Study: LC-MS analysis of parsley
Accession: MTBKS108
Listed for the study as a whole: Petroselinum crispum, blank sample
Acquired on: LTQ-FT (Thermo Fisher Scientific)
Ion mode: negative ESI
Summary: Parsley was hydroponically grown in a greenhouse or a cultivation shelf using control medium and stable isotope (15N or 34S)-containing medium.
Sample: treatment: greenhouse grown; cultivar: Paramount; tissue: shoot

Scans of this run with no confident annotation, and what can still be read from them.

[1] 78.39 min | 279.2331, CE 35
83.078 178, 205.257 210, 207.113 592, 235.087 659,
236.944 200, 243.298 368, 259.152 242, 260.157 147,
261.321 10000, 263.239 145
Tentative composition C18H31O2-. A better scan would help confirm this. Much of the strong signal is not assigned to this ion.

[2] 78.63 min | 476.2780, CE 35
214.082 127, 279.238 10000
Tentative composition C23H43NO7P-. A better scan would help confirm this.

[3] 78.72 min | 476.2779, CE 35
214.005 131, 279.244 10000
Tentative composition C23H43NO7P-. A better scan would help confirm this.

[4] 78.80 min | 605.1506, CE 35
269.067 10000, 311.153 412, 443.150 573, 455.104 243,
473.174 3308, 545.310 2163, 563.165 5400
Tentative composition C28H29O15-. A better scan would help confirm this. Much of the strong signal is not assigned to this ion.

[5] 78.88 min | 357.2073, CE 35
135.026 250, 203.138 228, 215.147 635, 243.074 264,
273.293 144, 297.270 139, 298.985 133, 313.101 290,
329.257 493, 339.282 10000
Tentative composition C22H29O4-. A better scan would help confirm this. Much of the strong signal is not assigned to this ion.

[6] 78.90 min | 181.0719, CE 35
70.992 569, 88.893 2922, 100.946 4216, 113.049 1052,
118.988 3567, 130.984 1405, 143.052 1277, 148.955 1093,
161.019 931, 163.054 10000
Tentative composition C6H13O6-. Much of the strong signal is not assigned to this ion.

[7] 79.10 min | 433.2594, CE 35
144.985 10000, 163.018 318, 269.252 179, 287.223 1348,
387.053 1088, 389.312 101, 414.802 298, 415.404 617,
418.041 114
Tentative composition C25H37O6-. A better scan would help confirm this. Much of the strong signal is not assigned to this ion.

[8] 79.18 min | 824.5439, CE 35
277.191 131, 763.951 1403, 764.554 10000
Tentative composition C45H79NO10P-. A better scan would help confirm this.

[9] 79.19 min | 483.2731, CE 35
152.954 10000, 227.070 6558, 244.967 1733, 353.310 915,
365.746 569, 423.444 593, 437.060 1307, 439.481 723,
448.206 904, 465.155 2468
Tentative composition C22H44O9P-. A better scan would help confirm this. Much of the strong signal is not assigned to this ion.

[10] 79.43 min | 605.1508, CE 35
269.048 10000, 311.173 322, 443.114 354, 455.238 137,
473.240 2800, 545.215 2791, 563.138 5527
Tentative composition C28H29O15-. A better scan would help confirm this.

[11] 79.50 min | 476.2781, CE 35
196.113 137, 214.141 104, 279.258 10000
A weak lead: LPE 18:2, C23H44NO7P, [M-H]-. A better scan would help confirm this.

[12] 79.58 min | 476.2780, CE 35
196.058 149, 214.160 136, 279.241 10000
Tentative composition C23H43NO7P-. A better scan would help confirm this.

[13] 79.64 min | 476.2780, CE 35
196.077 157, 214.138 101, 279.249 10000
Tentative composition C23H43NO7P-. A better scan would help confirm this.

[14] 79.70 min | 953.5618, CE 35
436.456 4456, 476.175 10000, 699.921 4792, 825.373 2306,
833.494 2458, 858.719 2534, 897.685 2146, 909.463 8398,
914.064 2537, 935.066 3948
Tentative composition C46H87N2O14P2-. This ion alone may not settle the call. Much of the strong signal is not assigned to this ion.

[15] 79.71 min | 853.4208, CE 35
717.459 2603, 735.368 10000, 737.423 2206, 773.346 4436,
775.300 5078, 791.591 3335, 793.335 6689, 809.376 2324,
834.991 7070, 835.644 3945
Tentative composition C43H65O17-. A better scan would help confirm this. Much of the strong signal is not assigned to this ion.

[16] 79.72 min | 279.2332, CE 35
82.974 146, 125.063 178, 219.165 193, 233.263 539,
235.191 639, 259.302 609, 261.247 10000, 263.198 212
Tentative composition C18H31O2-. Much of the strong signal is not assigned to this ion.

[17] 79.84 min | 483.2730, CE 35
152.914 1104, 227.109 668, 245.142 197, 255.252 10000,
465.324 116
Tentative composition C22H44O9P-. A better scan would help confirm this. Much of the strong signal is not assigned to this ion.

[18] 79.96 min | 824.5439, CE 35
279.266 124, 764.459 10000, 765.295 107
Tentative composition C45H79NO10P-.

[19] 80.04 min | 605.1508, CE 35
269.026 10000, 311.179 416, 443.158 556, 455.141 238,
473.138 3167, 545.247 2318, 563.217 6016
Tentative composition C28H29O15-. A better scan would help confirm this. Much of the strong signal is not assigned to this ion.

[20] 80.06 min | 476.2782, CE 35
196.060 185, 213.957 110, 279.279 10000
Tentative composition C23H43NO7P-. A better scan would help confirm this.

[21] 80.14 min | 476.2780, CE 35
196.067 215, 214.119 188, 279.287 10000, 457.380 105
Tentative composition C23H43NO7P-. A better scan would help confirm this. Much of the strong signal is not assigned to this ion.

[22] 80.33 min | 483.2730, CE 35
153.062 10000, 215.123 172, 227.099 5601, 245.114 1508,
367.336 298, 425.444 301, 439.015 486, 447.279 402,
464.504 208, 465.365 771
Tentative composition C22H44O9P-. A better scan would help confirm this.

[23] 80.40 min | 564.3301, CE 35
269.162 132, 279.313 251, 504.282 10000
Tentative composition C27H51NO9P-. A better scan would help confirm this.

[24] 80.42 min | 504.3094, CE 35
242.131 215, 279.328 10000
Tentative composition C25H47NO7P-. A better scan would help confirm this.

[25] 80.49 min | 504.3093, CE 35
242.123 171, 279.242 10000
Tentative composition C25H47NO7P-. A better scan would help confirm this.

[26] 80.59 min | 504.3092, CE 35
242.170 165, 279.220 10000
Tentative composition C25H47NO7P-. A better scan would help confirm this.
Candidates for C25H48NO7P [M-H]-, with the chance of each: 0.11 CCCCCC=CCC=CCCCCCCCC(=O)OC(CO)COP(=O)(O)OCCN(C)C; 0.89 other

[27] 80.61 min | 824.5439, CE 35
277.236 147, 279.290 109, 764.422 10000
Tentative composition C45H79NO10P-. Much of the strong signal is not assigned to this ion.

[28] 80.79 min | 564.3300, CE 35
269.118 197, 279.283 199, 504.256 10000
Tentative composition C27H51NO9P-. A better scan would help confirm this. Much of the strong signal is not assigned to this ion.

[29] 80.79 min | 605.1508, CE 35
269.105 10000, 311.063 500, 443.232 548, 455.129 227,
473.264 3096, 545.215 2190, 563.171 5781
Tentative composition C28H29O15-. A better scan would help confirm this. Much of the strong signal is not assigned to this ion.

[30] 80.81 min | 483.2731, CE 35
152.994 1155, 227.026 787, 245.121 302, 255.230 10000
Tentative composition C22H44O9P-. Much of the strong signal is not assigned to this ion.

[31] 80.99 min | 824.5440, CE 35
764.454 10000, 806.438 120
Tentative composition C45H79NO10P-. Much of the strong signal is not assigned to this ion.

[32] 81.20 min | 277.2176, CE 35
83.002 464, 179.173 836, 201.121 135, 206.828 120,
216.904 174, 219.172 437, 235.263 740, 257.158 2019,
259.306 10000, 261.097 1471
Tentative composition C18H29O2-. A better scan would help confirm this. Much of the strong signal is not assigned to this ion.

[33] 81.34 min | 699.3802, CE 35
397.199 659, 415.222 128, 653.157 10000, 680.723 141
Tentative composition C32H59O16-. This ion alone may not settle the call. Much of the strong signal is not assigned to this ion.

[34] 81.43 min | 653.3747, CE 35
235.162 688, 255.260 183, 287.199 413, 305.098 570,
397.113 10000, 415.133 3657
Tentative composition C31H57O14-. A better scan would help confirm this. Much of the strong signal is not assigned to this ion.
